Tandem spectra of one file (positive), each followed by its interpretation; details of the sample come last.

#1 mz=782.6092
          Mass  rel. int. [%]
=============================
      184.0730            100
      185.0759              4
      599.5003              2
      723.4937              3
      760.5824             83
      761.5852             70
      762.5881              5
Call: Best ion formula, uncertain: C45H85NO7P+. Retention time: 7.0 min.

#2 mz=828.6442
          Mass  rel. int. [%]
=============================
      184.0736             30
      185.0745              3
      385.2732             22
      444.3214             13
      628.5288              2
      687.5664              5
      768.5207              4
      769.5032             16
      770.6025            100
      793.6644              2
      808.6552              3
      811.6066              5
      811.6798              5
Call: Best ion formula, uncertain: C47H91NO8P+. Retention time: 7.4 min.
Annotated peaks: m/z 184.0736 C5H15NO4P+; m/z 444.3214 C24H47NO4P+; m/z 687.5664 C40H80O6P+; m/z 770.6025 C44H85NO7P+

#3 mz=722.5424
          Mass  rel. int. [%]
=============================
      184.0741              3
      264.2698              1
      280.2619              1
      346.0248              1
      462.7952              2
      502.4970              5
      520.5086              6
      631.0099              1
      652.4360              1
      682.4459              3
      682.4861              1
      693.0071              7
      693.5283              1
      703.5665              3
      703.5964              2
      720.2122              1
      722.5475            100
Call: Best ion formula, uncertain: C40H78NNaO6P+. Another ion of the same compound would help confirm this. Retention time: 5.9 min.

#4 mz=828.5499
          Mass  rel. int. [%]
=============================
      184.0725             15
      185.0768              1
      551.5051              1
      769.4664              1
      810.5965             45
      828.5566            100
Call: Best ion formula, uncertain: C48H79NO8P+. Retention time: 5.5 min.

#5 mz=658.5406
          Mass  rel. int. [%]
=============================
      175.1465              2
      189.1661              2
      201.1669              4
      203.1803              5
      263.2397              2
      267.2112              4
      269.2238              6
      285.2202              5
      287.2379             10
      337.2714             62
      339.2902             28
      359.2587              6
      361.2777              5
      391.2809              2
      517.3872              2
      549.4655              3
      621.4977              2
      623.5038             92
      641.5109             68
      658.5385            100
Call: Best ion formula, uncertain: C41H72NO5+. Retention time: 7.4 min.
Annotated peaks: m/z 203.1803 C15H23+; m/z 285.2202 C20H29O+; m/z 287.2379 C20H31O+; m/z 339.2902 C21H39O3+; m/z 359.2587 C23H35O3+; m/z 623.5038 C41H67O4+; m/z 641.5109 C41H69O5+; m/z 658.5385 C41H72NO5+ (precursor)

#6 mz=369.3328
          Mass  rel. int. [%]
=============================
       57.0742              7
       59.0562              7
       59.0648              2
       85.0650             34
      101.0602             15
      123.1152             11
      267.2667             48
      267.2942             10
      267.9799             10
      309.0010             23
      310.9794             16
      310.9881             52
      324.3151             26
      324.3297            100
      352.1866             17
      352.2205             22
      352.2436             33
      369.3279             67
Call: By mass alone: 101.0602 C5H9O2+, 85.0650 C5H9O+. Formula: undetermined. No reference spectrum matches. Retention time: 5.7 min.

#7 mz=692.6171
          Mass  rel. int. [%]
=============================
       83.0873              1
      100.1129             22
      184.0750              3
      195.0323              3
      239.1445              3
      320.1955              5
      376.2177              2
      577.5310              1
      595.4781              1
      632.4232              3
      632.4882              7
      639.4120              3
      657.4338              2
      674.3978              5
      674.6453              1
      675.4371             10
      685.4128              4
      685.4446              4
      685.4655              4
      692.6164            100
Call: Best ion formula, uncertain: C43H82NO5+. Retention time: 7.7 min.

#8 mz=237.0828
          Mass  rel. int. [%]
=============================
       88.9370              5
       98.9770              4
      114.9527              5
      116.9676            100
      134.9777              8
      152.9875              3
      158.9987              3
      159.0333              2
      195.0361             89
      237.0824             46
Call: Reads as calcium adduct ion (CaC8H21O3S+). Retention time: 5.5 min.

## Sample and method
Run type: pooled QC
Method: positive mode
Study: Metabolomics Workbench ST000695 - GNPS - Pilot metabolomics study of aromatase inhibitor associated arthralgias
